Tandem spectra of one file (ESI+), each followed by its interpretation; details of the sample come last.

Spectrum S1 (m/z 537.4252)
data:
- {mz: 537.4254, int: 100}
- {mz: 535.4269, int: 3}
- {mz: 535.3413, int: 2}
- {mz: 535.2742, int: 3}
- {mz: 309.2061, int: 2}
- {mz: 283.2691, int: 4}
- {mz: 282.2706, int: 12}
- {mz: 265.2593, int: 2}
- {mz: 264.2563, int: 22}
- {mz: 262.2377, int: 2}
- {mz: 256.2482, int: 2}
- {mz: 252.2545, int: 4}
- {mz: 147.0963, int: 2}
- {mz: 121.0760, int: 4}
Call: Unassigned. RT 10.7 min.

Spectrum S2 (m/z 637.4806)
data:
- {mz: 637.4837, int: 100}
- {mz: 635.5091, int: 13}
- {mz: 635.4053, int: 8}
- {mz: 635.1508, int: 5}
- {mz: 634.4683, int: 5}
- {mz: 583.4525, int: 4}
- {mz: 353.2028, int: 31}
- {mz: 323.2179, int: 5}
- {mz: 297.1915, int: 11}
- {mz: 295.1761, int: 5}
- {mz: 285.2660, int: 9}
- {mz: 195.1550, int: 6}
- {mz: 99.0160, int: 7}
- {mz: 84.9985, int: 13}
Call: No annotation. RT 10.9 min.

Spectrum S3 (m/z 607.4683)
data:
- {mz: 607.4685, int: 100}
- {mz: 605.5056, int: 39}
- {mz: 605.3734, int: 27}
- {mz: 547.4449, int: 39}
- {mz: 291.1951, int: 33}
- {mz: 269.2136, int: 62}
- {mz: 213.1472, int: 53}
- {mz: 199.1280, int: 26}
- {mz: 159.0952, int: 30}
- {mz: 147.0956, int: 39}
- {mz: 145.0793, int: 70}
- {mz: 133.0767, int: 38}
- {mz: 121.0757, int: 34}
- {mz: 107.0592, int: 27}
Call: Losses from the precursor: C2H4O2 to 547.4449. RT 11.6 min.

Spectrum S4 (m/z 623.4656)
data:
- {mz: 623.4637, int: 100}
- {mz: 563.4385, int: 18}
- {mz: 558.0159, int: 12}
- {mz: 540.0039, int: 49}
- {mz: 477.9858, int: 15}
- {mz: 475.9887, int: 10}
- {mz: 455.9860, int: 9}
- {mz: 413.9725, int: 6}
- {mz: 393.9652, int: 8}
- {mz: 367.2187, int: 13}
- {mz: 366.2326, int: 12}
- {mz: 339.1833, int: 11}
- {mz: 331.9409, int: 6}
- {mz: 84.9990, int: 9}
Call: Unassigned. RT 10.5 min.

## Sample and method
Organism or sample type: Sarcophyton glaucum
Acquired on: maXis
Preparation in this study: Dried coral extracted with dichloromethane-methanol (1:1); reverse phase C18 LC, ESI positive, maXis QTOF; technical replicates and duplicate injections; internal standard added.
Latitude and longitude as deposited: 7.08 N, 134.26 E
Strain: S. glaucum clade D
Extract: dichloromethane-methanol (1:1)
Setting: Turtle Cove
Material: soft coral crude extract
Method: C18 reverse phase, ESI positive, maXis
Study: Sarcophyton coral samples from Palau
